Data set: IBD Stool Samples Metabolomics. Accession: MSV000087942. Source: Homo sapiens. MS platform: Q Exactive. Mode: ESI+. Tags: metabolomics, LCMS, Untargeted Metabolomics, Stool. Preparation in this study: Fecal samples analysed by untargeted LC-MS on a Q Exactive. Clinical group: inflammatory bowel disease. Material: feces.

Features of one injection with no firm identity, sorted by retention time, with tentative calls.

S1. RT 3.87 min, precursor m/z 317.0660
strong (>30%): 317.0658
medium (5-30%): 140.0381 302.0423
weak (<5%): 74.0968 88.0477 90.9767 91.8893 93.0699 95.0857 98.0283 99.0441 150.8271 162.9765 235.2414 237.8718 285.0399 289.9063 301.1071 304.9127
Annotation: The ion is C16H13O7+.

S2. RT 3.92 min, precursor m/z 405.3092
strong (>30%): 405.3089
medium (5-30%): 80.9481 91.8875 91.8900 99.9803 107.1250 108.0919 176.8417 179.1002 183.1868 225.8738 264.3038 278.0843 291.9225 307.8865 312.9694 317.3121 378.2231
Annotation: The ion is C22H42N2NaO3+. This ion alone may not settle the call.

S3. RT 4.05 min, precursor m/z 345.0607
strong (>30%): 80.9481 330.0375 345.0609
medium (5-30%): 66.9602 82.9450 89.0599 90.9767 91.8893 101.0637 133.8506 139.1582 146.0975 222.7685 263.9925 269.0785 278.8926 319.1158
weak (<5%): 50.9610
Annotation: The ion is C17H13O8+. This scan alone may not settle the call.

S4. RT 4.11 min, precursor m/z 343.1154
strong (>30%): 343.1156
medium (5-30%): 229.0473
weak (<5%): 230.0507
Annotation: [M+Na]+ of C17H20O6; probably mycophenolic acid, COc1c(C)c2c(c(O)c1CC=C(C)CCC(=O)O)C(=O)OC2 or a near isomer. Class: Isocoumarans.
Structure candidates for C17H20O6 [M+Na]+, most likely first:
0.28 mycophenolic acid, COc1c(C)c2c(c(O)c1CC=C(C)CCC(=O)O)C(=O)OC2
0.04 COc1c(C)c2c(c(O)c1CCC1(C)CCC(=O)O1)C(=O)OC2
0.68 not listed
Fragment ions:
229.0473 C11H10NaO4+
343.1156 C17H20NaO6+ (precursor)

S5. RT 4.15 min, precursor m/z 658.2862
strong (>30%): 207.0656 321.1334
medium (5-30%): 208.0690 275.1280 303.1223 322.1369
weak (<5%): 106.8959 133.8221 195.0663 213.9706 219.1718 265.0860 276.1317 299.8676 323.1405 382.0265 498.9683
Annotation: Tentatively mycophenolic acid, COc1c(C)c2c(c(O)c1CC=C(C)CCC(=O)O)C(=O)OC2 (C17H20O6, [2M+NH4]+). Class: Isocoumarans. This ion alone may not settle the call.
Fragment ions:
207.0656 C11H11O4+
275.1280 C16H19O4+
303.1223 C17H19O5+
321.1334 C17H21O6+

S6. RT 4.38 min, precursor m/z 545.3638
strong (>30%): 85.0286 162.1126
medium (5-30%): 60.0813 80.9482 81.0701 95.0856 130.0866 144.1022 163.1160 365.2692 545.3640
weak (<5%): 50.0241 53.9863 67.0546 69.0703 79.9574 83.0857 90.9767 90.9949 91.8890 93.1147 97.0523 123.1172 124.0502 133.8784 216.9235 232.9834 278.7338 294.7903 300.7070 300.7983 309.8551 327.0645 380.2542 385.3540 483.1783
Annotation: Fragments with one fitting formula: 162.1126 C7H16NO3+, 144.1022 C7H14NO2+, 130.0866 C6H12NO2+, 95.0856 C7H11+, 85.0286 C4H5O2+, 81.0701 C6H9+, 60.0813 C3H10N+. Formula: undetermined. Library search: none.

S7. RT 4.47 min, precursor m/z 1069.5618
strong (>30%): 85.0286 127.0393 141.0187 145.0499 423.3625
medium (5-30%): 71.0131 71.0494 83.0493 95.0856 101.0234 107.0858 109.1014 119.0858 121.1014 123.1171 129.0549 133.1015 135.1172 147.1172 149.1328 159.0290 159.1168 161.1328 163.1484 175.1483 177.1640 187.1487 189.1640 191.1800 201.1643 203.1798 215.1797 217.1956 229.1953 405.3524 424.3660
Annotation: [M+H]+ of C54H84O21; probably Soyasaponin bg, CC1=C(O)C(=O)CC(OC2CC(C)(C)CC3C4=CCC5C6(C)CCC(OC7OC(C(=O)O)C(O)C(O)C7OC7OC(CO)C(O)C(O)C7OC7OC(C)C(O)C(O)C7O)C(C)(CO)C6CCC5(C)C4(C)CCC23C)O1 or a near isomer.
Structure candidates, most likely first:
0.21 Soyasaponin bg, CC1=C(O)C(=O)CC(OC2CC(C)(C)CC3C4=CCC5C6(C)CCC(OC7OC(C(=O)O)C(O)C(O)C7OC7OC(CO)C(O)C(O)C7OC7OC(C)C(O)C(O)C7O)C(C)(CO)C6CCC5(C)C4(C)CCC23C)O1 as [M+H]+
0.03 Primulic acid, CC1OC(OC2C(OC3CCC4(C)C(CCC5(C)C4CC=C4C6CC(C)(C)CCC6(CO)C(O)CC45C)C3(C)C)OC(C(=O)O)C(OC3OC(COC4OC(CO)C(O)C(O)C4O)C(O)C(O)C3O)C2O)C(O)C(O)C1O as [M+H-2H2O]+
0.76 not listed
Fragment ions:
71.0131 C3H3O2+
71.0494 C4H7O+
83.0493 C5H7O+
85.0286 C4H5O2+
95.0856 C7H11+
101.0234 C4H5O3+
107.0858 C8H11+
109.1014 C8H13+
119.0858 C9H11+
121.1014 C9H13+
123.1171 C9H15+
127.0393 C6H7O3+
129.0549 C6H9O3+
133.1015 C10H13+
135.1172 C10H15+
141.0187 C6H5O4+
145.0499 C6H9O4+
147.1172 C11H15+
149.1328 C11H17+
159.0290 C6H7O5+
159.1168 C12H15+
161.1328 C12H17+
163.1484 C12H19+
175.1483 C13H19+
177.1640 C13H21+
187.1487 C14H19+
189.1640 C14H21+
191.1800 C14H23+
201.1643 C15H21+
203.1798 C15H23+
215.1797 C16H23+
217.1956 C16H25+
229.1953 C17H25+
405.3524 C30H45+
423.3625 C30H47O+

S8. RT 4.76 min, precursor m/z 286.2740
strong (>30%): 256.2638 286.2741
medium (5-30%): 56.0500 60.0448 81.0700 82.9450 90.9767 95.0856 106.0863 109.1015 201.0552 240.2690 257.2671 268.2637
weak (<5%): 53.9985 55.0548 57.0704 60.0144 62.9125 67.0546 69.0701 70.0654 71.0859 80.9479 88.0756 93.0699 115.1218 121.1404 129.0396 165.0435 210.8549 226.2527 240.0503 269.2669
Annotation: Tentative composition C17H36NO2+.
Fragment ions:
55.0548 C4H7+
56.0500 C3H6N+
57.0704 C4H9+
60.0448 C2H6NO+
67.0546 C5H7+
69.0701 C5H9+
70.0654 C4H8N+
71.0859 C5H11+
81.0700 C6H9+
88.0756 C4H10NO+
93.0699 C7H9+
95.0856 C7H11+
106.0863 C4H12NO2+
109.1015 C8H13+
226.2527 C15H32N+
240.2690 C16H34N+
256.2638 C16H34NO+
268.2637 C17H34NO+
286.2741 C17H36NO2+ (precursor)
